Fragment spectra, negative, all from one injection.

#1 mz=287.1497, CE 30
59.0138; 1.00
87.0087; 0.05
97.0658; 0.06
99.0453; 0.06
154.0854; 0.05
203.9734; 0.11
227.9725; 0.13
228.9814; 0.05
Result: Ion formula probably C14H23O6-. The spectrum may be mixed. Eluted at 7.0 min.
Peaks:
99.0453 C5H7O2-
97.0658 C6H9O-
87.0087 C3H3O3-
59.0138 C2H3O2-

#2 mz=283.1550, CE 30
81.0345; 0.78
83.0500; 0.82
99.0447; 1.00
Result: C15H23O5-; most likely C15H24O5 as [M-H]-. No structure assigned. The spectrum may be mixed. Eluted at 7.0 min.
Peaks:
99.0447 C5H7O2-
83.0500 C5H7O-
81.0345 C5H5O-

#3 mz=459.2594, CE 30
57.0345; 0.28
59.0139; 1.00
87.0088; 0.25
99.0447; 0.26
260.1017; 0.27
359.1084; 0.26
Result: Ion formula probably C23H39O9-. This scan alone may not settle the call. The spectrum may be mixed. Eluted at 7.0 min.
Peaks:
99.0447 C5H7O2-
87.0088 C3H3O3-
59.0139 C2H3O2-
57.0345 C3H5O-

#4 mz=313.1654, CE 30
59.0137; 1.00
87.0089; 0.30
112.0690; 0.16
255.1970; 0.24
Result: Ion formula probably C16H25O6-. The spectrum may be mixed. Eluted at 7.0 min.
Peaks:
87.0089 C3H3O3-
59.0137 C2H3O2-

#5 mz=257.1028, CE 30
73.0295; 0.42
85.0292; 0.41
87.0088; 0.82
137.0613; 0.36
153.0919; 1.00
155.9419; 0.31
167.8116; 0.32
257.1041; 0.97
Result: Ion formula probably C12H17O6-. The spectrum may be mixed. Eluted at 7.0 min.
Peaks:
257.1041 C12H17O6- (precursor)
153.0919 C9H13O2-
137.0613 C8H9O2-
87.0088 C3H3O3-
85.0292 C4H5O2-
73.0295 C3H5O2-

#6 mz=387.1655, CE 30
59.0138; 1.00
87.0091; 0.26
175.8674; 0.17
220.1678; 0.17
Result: Ion formula probably C18H27O9-. The spectrum may be mixed. Eluted at 7.0 min.
Peaks:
87.0091 C3H3O3-
59.0138 C2H3O2-

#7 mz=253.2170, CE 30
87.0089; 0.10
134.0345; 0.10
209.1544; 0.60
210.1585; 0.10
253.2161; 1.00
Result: C16H29O2-; most likely C16H30O2 as [M-H]-. No structure assigned. The spectrum may be mixed. Eluted at 7.0 min.
Peaks:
253.2161 C16H29O2- (precursor)
209.1544 C13H21O2- (loss of C3H8)

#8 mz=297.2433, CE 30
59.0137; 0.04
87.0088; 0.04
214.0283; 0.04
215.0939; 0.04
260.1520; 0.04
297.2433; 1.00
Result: Composition C18H33O3-; not identified further. This scan alone may not settle the call. The spectrum may be mixed. Eluted at 7.0 min.

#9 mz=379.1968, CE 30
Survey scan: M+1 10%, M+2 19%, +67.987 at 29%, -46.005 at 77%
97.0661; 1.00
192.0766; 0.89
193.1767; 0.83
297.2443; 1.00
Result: Ion formula probably C17H31O9-. This scan alone may not settle the call. Some main peaks are unassigned, so the spectrum may be mixed. Eluted at 7.0 min.

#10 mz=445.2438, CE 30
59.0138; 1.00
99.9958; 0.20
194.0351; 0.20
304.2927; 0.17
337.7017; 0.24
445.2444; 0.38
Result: Ion formula probably C22H37O9-. This scan alone may not settle the call. The spectrum may be mixed. Eluted at 7.0 min.
Peaks:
445.2444 C22H37O9- (precursor)
59.0138 C2H3O2-

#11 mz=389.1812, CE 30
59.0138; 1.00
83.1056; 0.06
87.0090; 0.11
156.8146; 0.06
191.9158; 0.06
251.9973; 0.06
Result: Ion formula probably C18H29O9-. The spectrum may be mixed. Eluted at 7.0 min.
Peaks:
87.0090 C3H3O3-
59.0138 C2H3O2-

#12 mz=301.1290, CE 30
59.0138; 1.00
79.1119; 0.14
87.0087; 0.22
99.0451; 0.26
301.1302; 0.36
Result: Ion formula probably C14H21O7-. The spectrum may be mixed. Eluted at 7.0 min.
Peaks:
301.1302 C14H21O7- (precursor)
99.0451 C5H7O2-
87.0087 C3H3O3-
59.0138 C2H3O2-

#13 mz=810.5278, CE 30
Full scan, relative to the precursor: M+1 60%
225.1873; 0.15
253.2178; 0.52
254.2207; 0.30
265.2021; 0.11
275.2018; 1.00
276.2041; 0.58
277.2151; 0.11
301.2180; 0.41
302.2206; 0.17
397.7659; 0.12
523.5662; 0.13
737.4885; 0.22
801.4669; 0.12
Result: Ion formula probably C44H77NO10P-. Eluted at 7.0 min.
Peaks:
301.2180 C20H29O2-
275.2018 C18H27O2-
265.2021 C13H29O5-
253.2178 C16H29O2-

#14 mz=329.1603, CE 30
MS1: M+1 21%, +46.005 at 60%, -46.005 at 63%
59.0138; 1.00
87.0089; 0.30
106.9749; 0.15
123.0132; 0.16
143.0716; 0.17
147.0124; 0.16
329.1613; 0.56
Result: Composition C16H25O7-; not identified further. This scan alone may not settle the call. Eluted at 7.0 min.
Peaks:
329.1613 C16H25O7- (precursor)
143.0716 C7H11O3-
87.0089 C3H3O3-
59.0138 C2H3O2-

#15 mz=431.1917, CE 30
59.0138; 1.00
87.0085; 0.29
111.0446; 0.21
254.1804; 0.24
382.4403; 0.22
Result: Ion formula probably C20H31O10-. This scan alone may not settle the call. The spectrum may be mixed. Eluted at 7.0 min.
Peaks:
111.0446 C6H7O2-
87.0085 C3H3O3-
59.0138 C2H3O2-

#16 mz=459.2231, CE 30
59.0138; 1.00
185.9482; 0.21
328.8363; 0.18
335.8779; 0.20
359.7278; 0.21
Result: Ion formula probably C22H35O10-. This scan alone may not settle the call. The spectrum may be mixed. Eluted at 7.0 min.
Peaks:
59.0138 C2H3O2-

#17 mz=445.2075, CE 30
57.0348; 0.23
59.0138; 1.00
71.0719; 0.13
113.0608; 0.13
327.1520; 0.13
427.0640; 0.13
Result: Ion formula probably C21H33O10-. The spectrum may be mixed. Eluted at 7.0 min.
Peaks:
113.0608 C6H9O2-
59.0138 C2H3O2-
57.0348 C3H5O-

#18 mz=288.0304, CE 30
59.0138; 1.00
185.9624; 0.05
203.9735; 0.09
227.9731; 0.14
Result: Tentative formulas, best first: C11H12Cl2N3O2- 0.16. The spectrum may be mixed. Eluted at 7.0 min.

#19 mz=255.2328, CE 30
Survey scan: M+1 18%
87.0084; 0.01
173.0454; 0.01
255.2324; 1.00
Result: Composition C16H31O2-; not identified further. This scan alone may not settle the call. Eluted at 7.0 min.

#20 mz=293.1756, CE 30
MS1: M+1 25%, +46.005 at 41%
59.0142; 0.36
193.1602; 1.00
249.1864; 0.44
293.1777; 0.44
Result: C17H25O4-; most likely C17H26O4 as [M-H]-. No structure assigned. Eluted at 7.0 min.
Peaks:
293.1777 C17H25O4- (precursor)
249.1864 C16H25O2- (loss of CO2)
193.1602 C13H21O-
59.0142 C2H3O2-

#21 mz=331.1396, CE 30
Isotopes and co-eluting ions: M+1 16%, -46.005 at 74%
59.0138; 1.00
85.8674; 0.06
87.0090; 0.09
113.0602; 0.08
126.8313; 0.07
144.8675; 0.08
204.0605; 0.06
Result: Ion formula probably C15H23O8-. Eluted at 7.0 min.
Peaks:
113.0602 C6H9O2-
87.0090 C3H3O3-
59.0138 C2H3O2-

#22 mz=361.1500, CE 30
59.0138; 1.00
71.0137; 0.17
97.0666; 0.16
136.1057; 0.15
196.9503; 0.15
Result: Ion formula probably C16H25O9-. The spectrum may be mixed. Eluted at 7.0 min.
Peaks:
97.0666 C6H9O-
71.0137 C3H3O2-
59.0138 C2H3O2-

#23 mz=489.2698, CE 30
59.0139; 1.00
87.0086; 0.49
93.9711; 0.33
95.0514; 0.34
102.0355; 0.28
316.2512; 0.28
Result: Ion formula probably C24H41O10-. Another ion of the same compound would help confirm this. The spectrum may be mixed. Eluted at 7.0 min.
Peaks:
87.0086 C3H3O3-
59.0139 C2H3O2-

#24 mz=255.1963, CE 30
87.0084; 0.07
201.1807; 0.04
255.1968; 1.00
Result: Ion formula probably C15H27O3-. This scan alone may not settle the call. The spectrum may be mixed. Eluted at 7.0 min.
Peaks:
255.1968 C15H27O3- (precursor)
87.0084 C3H3O3-

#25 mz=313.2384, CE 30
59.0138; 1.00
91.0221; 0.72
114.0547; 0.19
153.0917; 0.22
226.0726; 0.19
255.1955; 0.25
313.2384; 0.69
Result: Ion formula probably C18H33O4-. The spectrum may be mixed. Eluted at 7.0 min.
Peaks:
313.2384 C18H33O4- (precursor)
255.1955 C15H27O3- (loss of C3H6O)
153.0917 C9H13O2-
59.0138 C2H3O2-

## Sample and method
Source: Caenorhabditis elegans
MS platform: Thermo Orbitrap ID-X Tribrid
Method: negative mode lipidomics, C18
Medium: NGM plates with OP50, 51 mM NaCl
Time: day 1 adult
Material: whole worms (day 1 adults)
Genotype: wild type
Sample: sample source: C.Elegans tissue
Data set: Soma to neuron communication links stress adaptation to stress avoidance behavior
